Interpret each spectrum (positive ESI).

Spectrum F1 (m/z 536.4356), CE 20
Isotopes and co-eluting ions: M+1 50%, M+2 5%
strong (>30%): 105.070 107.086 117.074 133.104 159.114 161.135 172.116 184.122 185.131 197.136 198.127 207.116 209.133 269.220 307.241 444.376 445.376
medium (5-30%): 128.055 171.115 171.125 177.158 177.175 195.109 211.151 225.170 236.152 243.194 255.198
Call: Losses from the precursor: C3H9NO2 to 445.376. Fragments with one fitting formula: 107.086 C8H11+. No confident formula. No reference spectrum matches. Observed at 475 s.

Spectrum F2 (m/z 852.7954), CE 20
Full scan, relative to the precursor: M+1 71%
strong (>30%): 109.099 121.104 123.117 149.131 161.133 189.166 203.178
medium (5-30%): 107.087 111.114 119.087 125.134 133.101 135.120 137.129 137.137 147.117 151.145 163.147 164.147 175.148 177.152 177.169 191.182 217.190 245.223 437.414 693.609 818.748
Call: Fragments with one fitting formula: 125.134 C9H17+, 107.087 C8H11+. No confident formula. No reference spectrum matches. Observed at 486 s.

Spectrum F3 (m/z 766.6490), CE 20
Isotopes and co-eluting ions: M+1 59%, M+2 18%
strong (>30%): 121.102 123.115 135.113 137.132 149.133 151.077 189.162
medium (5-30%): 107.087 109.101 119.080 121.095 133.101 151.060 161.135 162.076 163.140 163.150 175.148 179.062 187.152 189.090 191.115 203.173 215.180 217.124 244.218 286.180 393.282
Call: Likely formula C53H80O2 ([M+NH4]+, ion C53H84NO2+). A better scan would help confirm this. Confidence 0.79. Observed at 475 s.
Assigned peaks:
107.087 = C8H11+
109.101 = C8H13+
133.101 = C10H13+
137.132 = C10H17+
149.133 = C11H17+
151.077 = C9H11O2+
163.150 = C12H19+
175.148 = C13H19+
189.090 = C12H13O2+
189.162 = C14H21+
215.180 = C16H23+
217.124 = C14H17O2+
286.180 = C18H24NO2+
393.282 = C27H37O2+
Ranked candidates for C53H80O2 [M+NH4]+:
Plastoquinone, CC(C)=CCCC(C)=CCCC(C)=CCCC(C)=CCCC(C)=CCCC(C)=CCCC(C)=CCCC(C)=CCCC(C)=CCC1=CC(=O)C(C)=C(C)C1=O (0.33)
CC(C)=CCCC(C)=CCCC(C)=CCCC(C)=CCCC(C)=CCCC=C(C)CCC(C)=CCCC(C)=CCCC(C)=CCC1=CC(=O)C(C)=C(C)C1=O (0.03)
not listed (0.64)

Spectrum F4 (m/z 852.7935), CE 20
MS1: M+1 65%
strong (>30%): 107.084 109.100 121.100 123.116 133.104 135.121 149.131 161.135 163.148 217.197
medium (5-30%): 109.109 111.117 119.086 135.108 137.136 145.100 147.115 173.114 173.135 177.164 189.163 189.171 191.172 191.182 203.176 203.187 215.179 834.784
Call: Losses from the precursor: H2O to 834.784. Fragments with one fitting formula: 111.117 C8H15+. No confident formula. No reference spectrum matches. Observed at 482 s.

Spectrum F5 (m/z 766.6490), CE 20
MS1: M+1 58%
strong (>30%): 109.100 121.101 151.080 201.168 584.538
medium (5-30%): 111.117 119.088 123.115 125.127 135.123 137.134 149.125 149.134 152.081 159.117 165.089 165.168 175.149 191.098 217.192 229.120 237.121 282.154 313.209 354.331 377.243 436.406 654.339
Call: Best ion formula, uncertain: C53H84NO2+. A better scan would help confirm this. Much of the strong signal is not assigned to this ion. Observed at 476 s.

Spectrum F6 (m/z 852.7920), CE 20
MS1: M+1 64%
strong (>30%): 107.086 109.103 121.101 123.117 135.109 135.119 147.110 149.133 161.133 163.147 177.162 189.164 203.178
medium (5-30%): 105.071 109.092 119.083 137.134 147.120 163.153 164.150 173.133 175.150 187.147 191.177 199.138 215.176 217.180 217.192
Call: Fragments with one fitting formula: 149.133 C11H17+, 137.134 C10H17+, 109.103 C8H13+. No confident formula. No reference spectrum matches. Observed at 484 s.

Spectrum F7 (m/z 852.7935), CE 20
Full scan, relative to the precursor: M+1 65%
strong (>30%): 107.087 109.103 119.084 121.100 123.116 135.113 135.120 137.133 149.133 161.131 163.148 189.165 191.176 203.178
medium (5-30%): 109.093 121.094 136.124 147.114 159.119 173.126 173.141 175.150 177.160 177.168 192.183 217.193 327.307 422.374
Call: Fragments with one fitting formula: 149.133 C11H17+, 137.133 C10H17+, 107.087 C8H11+. No confident formula. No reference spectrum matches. Observed at 482 s.

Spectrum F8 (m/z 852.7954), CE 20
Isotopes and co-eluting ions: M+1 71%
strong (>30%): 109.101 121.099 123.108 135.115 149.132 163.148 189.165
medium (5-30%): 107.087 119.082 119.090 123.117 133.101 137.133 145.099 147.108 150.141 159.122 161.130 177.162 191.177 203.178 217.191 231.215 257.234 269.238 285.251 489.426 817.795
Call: Fragments with one fitting formula: 107.087 C8H11+. No confident formula. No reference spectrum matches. Observed at 485 s.

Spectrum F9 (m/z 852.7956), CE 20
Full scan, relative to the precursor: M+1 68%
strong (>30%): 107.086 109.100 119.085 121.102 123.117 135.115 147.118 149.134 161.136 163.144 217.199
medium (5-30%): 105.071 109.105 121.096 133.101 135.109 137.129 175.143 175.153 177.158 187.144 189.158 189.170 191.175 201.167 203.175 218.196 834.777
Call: Fragments with one fitting formula: 149.134 C11H17+, 107.086 C8H11+. No confident formula. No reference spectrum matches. Observed at 481 s.

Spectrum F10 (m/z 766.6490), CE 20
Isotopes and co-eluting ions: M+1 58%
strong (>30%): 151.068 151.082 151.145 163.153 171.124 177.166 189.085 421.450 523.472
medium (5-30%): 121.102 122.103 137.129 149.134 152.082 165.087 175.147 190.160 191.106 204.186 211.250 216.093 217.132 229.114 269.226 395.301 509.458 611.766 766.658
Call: Best ion formula, uncertain: C53H84NO2+. A better scan would help confirm this. Much of the strong signal is not assigned to this ion. Observed at 477 s.

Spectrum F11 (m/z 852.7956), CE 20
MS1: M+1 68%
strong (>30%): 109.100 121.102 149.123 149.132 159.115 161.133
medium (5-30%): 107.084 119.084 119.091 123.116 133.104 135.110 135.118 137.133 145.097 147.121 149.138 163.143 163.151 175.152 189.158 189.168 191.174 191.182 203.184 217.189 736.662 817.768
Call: Losses from the precursor: H2O + NH3 to 817.768. Fragments with one fitting formula: 149.138 C5H17N4O+, 135.118 C10H15+. No confident formula. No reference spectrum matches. Observed at 481 s.

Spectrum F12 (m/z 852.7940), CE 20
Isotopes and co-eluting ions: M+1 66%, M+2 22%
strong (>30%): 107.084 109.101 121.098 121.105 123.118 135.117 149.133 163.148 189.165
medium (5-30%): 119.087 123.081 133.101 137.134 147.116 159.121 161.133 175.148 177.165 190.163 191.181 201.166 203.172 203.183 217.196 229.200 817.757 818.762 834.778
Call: Losses from the precursor: H2O + NH3 to 817.757. Fragments with one fitting formula: 123.118 C9H15+. No confident formula. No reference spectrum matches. Observed at 483 s.

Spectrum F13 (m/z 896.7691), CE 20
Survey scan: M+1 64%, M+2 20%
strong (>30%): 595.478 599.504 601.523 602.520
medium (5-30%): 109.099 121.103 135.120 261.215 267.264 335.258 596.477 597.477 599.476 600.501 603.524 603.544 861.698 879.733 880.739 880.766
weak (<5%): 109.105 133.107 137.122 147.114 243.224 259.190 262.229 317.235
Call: Composition C57H102NO6+; not identified further. Class: Glycerolipids. A better scan would help confirm this. Confidence 0.96. Observed at 484 s.
Assigned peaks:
109.099 = C8H13+
259.190 = C14H27O4+
335.258 = C21H35O3+
595.478 = C39H63O4+
599.504 = C39H67O4+
600.501 = C38H66NO4+
601.523 = C39H69O4+
602.520 = C38H68NO4+
880.739 = C56H98NO6+ (loss of CH4)

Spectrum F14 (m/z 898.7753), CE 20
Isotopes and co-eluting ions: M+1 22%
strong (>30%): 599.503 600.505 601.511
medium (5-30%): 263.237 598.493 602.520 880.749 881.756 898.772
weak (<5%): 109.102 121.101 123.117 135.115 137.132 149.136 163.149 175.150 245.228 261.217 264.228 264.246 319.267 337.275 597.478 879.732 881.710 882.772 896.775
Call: Best ion formula, uncertain: C57H102NO6+. The selected precursor is its M+2 isotope peak. Confidence 0.87. Observed at 478 s.

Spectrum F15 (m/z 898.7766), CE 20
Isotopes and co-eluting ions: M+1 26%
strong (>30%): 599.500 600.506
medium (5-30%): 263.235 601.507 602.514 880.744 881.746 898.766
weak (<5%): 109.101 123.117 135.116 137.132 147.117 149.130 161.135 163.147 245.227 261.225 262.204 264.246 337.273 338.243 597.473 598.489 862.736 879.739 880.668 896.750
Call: Best ion formula, uncertain: C57H102NO6+. The selected precursor is its M+2 isotope peak. Confidence 0.82. Observed at 476 s.

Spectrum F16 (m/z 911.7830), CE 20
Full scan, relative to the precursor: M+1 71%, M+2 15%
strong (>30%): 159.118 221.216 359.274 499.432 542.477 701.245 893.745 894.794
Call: Best ion formula, uncertain: C57H103N2O6+. This ion alone may not settle the call. Confidence 0.78. Observed at 476 s.
Assigned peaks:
159.118 = C12H15+
359.274 = C27H35+
542.477 = C32H64NO5+

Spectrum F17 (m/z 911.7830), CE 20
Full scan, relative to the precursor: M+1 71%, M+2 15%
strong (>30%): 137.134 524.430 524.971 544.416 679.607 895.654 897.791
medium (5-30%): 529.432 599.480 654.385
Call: Best ion formula, uncertain: C57H103N2O6+. This ion alone may not settle the call. Confidence 0.88. Observed at 477 s.
Assigned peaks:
137.134 = C10H17+
524.430 = C31H58NO5+
529.432 = C33H57N2O3+
599.480 = C37H63N2O4+

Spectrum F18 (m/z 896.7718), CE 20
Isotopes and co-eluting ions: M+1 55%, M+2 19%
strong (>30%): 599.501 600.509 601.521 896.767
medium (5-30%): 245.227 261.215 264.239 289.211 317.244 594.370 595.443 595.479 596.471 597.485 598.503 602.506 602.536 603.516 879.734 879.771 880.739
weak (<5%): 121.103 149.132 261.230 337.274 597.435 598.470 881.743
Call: Best ion formula, uncertain: C57H102NO6+. Confidence 0.87. Observed at 482 s.
Assigned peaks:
149.132 = C11H17+
245.227 = C18H29+
317.244 = C21H33O2+
337.274 = C21H37O3+
596.471 = C38H62NO4+
597.485 = C39H65O4+
598.503 = C35H68NO6+
599.501 = C39H67O4+
601.521 = C39H69O4+
602.536 = C35H72NO6+
880.739 = C56H98NO6+ (loss of CH4)
896.767 = C57H102NO6+ (precursor)

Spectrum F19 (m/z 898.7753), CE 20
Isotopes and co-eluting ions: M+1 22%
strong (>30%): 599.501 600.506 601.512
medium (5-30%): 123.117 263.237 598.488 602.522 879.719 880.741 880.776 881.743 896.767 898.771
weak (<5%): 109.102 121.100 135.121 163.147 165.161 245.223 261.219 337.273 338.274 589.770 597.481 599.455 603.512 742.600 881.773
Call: Composition C57H102NO6+; not identified further. The selected precursor is its M+2 isotope peak. Confidence 0.90. Observed at 479 s.

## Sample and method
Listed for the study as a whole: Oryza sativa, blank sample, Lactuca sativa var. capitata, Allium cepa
Instrument: Waters Xevo G2 Q-Tof
Sample: organism: Allium tuberosum; growth med: soil (promix and vermiculite); tissue: leaf, stem
Data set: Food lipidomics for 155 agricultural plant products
